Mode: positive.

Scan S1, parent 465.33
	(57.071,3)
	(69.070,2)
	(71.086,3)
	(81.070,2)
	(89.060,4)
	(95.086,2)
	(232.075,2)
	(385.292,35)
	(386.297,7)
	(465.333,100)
Small ions: 95.086 C7H11+, 89.060 C4H9O2+, 81.070 C6H9+, 71.086 C5H11+, 69.070 C5H9+, 57.071 C4H9+. No confident formula. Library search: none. Eluted at 6.7 min.

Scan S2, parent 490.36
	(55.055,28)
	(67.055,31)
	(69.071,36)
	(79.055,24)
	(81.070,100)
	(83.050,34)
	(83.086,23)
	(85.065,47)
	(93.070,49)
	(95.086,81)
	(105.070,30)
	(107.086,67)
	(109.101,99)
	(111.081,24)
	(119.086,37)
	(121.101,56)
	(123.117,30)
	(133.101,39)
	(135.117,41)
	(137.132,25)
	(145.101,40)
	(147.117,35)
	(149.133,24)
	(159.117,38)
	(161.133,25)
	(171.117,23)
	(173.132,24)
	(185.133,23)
Ion formula C30H49O5+; adduct and structure open. What was isolated is the M+1 isotope of that ion. Eluted at 6.8 min.

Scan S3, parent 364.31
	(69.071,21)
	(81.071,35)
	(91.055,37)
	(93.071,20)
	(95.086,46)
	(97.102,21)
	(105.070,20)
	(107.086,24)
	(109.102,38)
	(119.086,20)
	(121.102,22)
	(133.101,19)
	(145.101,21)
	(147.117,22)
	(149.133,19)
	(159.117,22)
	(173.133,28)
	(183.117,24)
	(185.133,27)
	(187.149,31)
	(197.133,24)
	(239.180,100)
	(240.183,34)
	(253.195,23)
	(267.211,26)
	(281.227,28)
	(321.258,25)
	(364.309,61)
Small ions: 159.117 C12H15+, 149.133 C11H17+, 147.117 C11H15+, 145.101 C11H13+, 119.086 C9H11+, 109.102 C8H13+, 107.086 C8H11+, 105.070 C8H9+, 97.102 C7H13+, 95.086 C7H11+, 93.071 C7H9+, 91.055 C7H7+, 81.071 C6H9+, 69.071 C5H9+. Commonly read as 91.055 (benzyl or tropylium), though other structures fit. No confident formula. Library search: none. Eluted at 7.2 min.

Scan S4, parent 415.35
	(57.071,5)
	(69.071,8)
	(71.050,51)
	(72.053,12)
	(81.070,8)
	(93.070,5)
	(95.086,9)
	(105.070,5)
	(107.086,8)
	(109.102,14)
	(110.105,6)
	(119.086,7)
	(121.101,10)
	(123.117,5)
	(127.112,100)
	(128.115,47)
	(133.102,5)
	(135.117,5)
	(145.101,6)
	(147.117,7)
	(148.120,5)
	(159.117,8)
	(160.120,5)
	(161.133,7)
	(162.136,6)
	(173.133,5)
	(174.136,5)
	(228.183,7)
Small ions: 161.133 C12H17+, 159.117 C12H15+, 147.117 C11H15+, 145.101 C11H13+, 127.112 C8H15O+, 119.086 C9H11+, 109.102 C8H13+, 107.086 C8H11+, 95.086 C7H11+, 93.070 C7H9+, 81.070 C6H9+, 71.050 C4H7O+, 69.071 C5H9+, 57.071 C4H9+. No confident formula. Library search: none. Eluted at 7.4 min.

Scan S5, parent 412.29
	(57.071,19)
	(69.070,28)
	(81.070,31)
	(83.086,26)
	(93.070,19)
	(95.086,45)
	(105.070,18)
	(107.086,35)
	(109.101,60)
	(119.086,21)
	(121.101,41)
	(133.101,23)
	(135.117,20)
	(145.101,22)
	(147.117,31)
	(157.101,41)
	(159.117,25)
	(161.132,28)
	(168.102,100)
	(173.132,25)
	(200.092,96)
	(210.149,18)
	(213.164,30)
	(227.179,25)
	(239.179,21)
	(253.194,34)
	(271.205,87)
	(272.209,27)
Small ions: 173.132 C13H17+, 161.132 C12H17+, 159.117 C12H15+, 157.101 C12H13+, 147.117 C11H15+, 145.101 C11H13+, 135.117 C10H15+, 119.086 C9H11+, 109.101 C8H13+, 107.086 C8H11+, 105.070 C8H9+, 95.086 C7H11+, 93.070 C7H9+, 83.086 C6H11+, 81.070 C6H9+, 69.070 C5H9+, 57.071 C4H9+. No confident formula. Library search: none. Eluted at 7.5 min.

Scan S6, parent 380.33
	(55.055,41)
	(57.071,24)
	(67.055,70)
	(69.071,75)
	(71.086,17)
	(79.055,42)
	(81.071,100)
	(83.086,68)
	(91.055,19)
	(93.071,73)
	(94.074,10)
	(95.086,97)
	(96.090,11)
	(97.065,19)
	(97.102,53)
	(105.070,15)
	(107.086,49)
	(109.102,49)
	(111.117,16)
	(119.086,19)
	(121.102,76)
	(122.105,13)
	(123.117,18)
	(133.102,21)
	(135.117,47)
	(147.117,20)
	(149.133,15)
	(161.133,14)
Small ions: 161.133 C12H17+, 149.133 C11H17+, 147.117 C11H15+, 135.117 C10H15+, 123.117 C9H15+, 119.086 C9H11+, 111.117 C8H15+, 109.102 C8H13+, 107.086 C8H11+, 105.070 C8H9+, 97.102 C7H13+, 97.065 C6H9O+, 95.086 C7H11+, 93.071 C7H9+, 91.055 C7H7+, 83.086 C6H11+, 81.071 C6H9+, 79.055 C6H7+, 71.086 C5H11+, 69.071 C5H9+. Commonly read as 91.055 (benzyl or tropylium), though other structures fit. No confident formula. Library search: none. Eluted at 7.6 min.

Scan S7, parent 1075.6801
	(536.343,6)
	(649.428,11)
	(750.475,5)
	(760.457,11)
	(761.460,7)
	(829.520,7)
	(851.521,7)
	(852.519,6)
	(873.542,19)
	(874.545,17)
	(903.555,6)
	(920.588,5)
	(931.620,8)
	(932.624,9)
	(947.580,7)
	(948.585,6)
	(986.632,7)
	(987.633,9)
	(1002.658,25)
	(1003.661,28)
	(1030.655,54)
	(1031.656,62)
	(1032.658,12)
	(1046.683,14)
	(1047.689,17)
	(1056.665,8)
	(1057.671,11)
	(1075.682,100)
No confident formula. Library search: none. Eluted at 7.6 min.

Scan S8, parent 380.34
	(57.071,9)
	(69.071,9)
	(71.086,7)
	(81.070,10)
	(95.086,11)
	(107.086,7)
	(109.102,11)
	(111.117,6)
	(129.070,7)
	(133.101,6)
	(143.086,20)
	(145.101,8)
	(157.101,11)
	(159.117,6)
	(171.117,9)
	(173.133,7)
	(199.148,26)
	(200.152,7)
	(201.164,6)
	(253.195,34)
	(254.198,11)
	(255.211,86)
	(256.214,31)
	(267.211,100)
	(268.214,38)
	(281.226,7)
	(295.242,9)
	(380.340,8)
Tentative composition C28H43+. What was isolated is the M+1 isotope of that ion. Eluted at 7.7 min.

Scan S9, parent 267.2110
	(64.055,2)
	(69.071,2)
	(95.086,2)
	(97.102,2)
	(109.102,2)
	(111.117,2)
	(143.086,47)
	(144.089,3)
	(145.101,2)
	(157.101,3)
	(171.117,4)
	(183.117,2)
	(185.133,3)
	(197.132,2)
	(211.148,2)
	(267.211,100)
Small ions: 171.117 C13H15+, 157.101 C12H13+, 143.086 C11H11+, 111.117 C8H15+. No confident formula. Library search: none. Eluted at 7.7 min.

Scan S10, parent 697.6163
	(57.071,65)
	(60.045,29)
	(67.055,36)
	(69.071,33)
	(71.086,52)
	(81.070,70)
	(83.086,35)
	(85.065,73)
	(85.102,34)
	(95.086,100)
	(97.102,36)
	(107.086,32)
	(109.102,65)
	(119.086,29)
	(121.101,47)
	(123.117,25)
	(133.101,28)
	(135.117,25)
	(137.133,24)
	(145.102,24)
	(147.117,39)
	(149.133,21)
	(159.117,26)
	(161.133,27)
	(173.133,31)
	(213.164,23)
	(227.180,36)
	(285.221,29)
Small ions: 173.133 C13H17+, 161.133 C12H17+, 159.117 C12H15+, 149.133 C11H17+, 147.117 C11H15+, 145.102 C11H13+, 137.133 C10H17+, 135.117 C10H15+, 123.117 C9H15+, 119.086 C9H11+, 109.102 C8H13+, 107.086 C8H11+, 97.102 C7H13+, 95.086 C7H11+, 85.102 C6H13+, 85.065 C5H9O+, 83.086 C6H11+, 81.070 C6H9+, 71.086 C5H11+, 69.071 C5H9+, 67.055 C5H7+, 60.045 C2H6NO+. No confident formula. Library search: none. Eluted at 7.7 min.

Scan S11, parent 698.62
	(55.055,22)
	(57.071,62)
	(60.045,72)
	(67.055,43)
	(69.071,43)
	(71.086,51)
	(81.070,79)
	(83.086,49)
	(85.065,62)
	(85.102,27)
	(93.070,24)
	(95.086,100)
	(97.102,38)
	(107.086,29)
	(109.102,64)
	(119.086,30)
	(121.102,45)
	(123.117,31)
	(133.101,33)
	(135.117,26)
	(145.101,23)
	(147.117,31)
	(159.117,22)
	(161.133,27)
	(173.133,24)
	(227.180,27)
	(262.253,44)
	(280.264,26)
Small ions: 173.133 C13H17+, 161.133 C12H17+, 159.117 C12H15+, 147.117 C11H15+, 145.101 C11H13+, 135.117 C10H15+, 123.117 C9H15+, 119.086 C9H11+, 109.102 C8H13+, 107.086 C8H11+, 97.102 C7H13+, 95.086 C7H11+, 93.070 C7H9+, 85.102 C6H13+, 85.065 C5H9O+, 83.086 C6H11+, 81.070 C6H9+, 71.086 C5H11+, 69.071 C5H9+, 67.055 C5H7+, 60.045 C2H6NO+. No confident formula. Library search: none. Eluted at 7.7 min.

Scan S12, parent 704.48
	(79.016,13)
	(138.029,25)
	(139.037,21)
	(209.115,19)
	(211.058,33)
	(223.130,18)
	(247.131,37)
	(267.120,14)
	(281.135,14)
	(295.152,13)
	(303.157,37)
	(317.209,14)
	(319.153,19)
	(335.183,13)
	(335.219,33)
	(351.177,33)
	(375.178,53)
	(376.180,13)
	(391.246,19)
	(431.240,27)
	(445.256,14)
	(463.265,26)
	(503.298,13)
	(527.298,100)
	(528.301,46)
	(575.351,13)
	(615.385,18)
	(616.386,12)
No confident formula. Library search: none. Eluted at 7.8 min.

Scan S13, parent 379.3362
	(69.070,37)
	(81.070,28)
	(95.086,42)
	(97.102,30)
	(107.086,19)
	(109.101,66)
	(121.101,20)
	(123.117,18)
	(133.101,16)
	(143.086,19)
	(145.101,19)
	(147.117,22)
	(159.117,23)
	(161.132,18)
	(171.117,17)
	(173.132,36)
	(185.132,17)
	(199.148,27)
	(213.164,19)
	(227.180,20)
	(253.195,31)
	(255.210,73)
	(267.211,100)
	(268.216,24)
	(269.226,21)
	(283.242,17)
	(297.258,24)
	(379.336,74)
Small ions: 173.132 C13H17+, 171.117 C13H15+, 161.132 C12H17+, 159.117 C12H15+, 147.117 C11H15+, 145.101 C11H13+, 143.086 C11H11+, 123.117 C9H15+, 109.101 C8H13+, 107.086 C8H11+, 97.102 C7H13+, 95.086 C7H11+, 81.070 C6H9+, 69.070 C5H9+. No confident formula. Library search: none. Eluted at 7.9 min.

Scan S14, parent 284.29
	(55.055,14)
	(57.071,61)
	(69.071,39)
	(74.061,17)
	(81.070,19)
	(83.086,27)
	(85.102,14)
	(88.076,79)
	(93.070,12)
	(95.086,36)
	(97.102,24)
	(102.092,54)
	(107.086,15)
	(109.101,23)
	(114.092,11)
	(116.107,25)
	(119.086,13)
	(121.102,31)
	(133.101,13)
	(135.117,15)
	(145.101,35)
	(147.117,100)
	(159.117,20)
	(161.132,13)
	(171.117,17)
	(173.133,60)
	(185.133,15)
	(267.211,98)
Small ions: 83.086 C6H11+, 81.070 C6H9+, 74.061 C3H8NO+, 69.071 C5H9+, 57.071 C4H9+, 55.055 C4H7+. No confident formula. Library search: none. Eluted at 7.9 min.

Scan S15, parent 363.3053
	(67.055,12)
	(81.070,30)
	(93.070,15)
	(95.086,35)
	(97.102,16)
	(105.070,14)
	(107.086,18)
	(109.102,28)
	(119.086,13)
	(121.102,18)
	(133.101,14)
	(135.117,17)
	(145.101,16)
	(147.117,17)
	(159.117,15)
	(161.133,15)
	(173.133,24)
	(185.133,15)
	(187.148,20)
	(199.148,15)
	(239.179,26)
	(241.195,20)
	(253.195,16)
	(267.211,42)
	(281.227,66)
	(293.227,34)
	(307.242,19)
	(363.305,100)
Small ions: 173.133 C13H17+, 161.133 C12H17+, 159.117 C12H15+, 147.117 C11H15+, 145.101 C11H13+, 135.117 C10H15+, 119.086 C9H11+, 109.102 C8H13+, 107.086 C8H11+, 105.070 C8H9+, 97.102 C7H13+, 95.086 C7H11+, 93.070 C7H9+, 81.070 C6H9+, 67.055 C5H7+. No confident formula. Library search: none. Eluted at 7.9 min.

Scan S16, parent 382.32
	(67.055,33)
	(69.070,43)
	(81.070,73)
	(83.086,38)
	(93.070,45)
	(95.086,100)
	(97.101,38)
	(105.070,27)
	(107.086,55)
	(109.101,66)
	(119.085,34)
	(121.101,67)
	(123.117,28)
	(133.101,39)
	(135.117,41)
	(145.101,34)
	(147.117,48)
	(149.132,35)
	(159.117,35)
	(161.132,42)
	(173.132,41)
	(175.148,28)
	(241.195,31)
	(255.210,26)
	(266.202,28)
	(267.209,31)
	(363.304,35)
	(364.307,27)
Small ions: 173.132 C13H17+, 161.132 C12H17+, 159.117 C12H15+, 149.132 C11H17+, 147.117 C11H15+, 145.101 C11H13+, 135.117 C10H15+, 123.117 C9H15+, 119.085 C9H11+, 109.101 C8H13+, 107.086 C8H11+, 105.070 C8H9+, 97.101 C7H13+, 95.086 C7H11+, 93.070 C7H9+, 83.086 C6H11+, 81.070 C6H9+, 69.070 C5H9+, 67.055 C5H7+. No confident formula. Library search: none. Eluted at 7.9 min.

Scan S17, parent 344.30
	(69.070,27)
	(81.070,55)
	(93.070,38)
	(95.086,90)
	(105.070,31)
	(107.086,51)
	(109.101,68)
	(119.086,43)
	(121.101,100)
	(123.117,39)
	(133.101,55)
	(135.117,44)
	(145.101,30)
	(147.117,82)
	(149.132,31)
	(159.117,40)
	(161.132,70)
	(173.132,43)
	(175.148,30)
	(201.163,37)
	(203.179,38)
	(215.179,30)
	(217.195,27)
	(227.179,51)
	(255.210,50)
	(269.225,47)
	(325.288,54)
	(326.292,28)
Small ions: 135.117 C10H15+, 123.117 C9H15+, 119.086 C9H11+, 109.101 C8H13+, 107.086 C8H11+, 105.070 C8H9+, 95.086 C7H11+, 93.070 C7H9+, 81.070 C6H9+, 69.070 C5H9+. No confident formula. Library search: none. Eluted at 7.9 min.

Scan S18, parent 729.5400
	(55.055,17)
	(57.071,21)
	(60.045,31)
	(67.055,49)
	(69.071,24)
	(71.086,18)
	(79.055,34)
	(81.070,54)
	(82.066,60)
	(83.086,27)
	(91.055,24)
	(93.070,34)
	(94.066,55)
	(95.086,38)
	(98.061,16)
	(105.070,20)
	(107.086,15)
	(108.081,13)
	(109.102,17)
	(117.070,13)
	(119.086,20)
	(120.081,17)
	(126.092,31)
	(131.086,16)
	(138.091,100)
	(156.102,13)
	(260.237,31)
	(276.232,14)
Small ions: 138.091 C8H12NO+, 131.086 C10H11+, 126.092 C7H12NO+, 120.081 C8H10N+, 119.086 C9H11+, 117.070 C9H9+, 109.102 C8H13+, 108.081 C7H10N+, 107.086 C8H11+, 105.070 C8H9+, 98.061 C5H8NO+, 95.086 C7H11+, 94.066 C6H8N+, 93.070 C7H9+, 91.055 C7H7+, 83.086 C6H11+, 82.066 C5H8N+, 81.070 C6H9+, 79.055 C6H7+, 71.086 C5H11+, 69.071 C5H9+, 67.055 C5H7+, 60.045 C2H6NO+. Commonly read as 120.081 (phenylalanine immonium), 91.055 (benzyl or tropylium), though other structures fit. No confident formula. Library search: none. Eluted at 8.0 min.

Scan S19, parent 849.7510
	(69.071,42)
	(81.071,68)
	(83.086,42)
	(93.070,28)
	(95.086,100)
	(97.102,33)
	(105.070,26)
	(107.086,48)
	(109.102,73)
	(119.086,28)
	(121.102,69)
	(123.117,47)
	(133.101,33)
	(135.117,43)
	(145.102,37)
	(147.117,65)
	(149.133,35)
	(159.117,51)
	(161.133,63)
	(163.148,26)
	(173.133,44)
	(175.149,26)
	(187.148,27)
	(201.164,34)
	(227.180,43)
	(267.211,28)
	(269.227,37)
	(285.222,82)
Small ions: 173.133 C13H17+, 163.148 C12H19+, 161.133 C12H17+, 159.117 C12H15+, 149.133 C11H17+, 147.117 C11H15+, 145.102 C11H13+, 135.117 C10H15+, 123.117 C9H15+, 119.086 C9H11+, 109.102 C8H13+, 107.086 C8H11+, 105.070 C8H9+, 97.102 C7H13+, 95.086 C7H11+, 93.070 C7H9+, 83.086 C6H11+, 81.071 C6H9+, 69.071 C5H9+. No confident formula. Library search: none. Eluted at 8.0 min.

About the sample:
Sample origin: Euphorbiaceae
MS platform: Q-Exactive Plus
Preparation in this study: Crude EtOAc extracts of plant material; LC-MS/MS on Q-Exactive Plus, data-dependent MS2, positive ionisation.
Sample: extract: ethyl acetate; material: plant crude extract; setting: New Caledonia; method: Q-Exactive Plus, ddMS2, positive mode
Project: New Caledonian Euphorbiaceae part2
Repository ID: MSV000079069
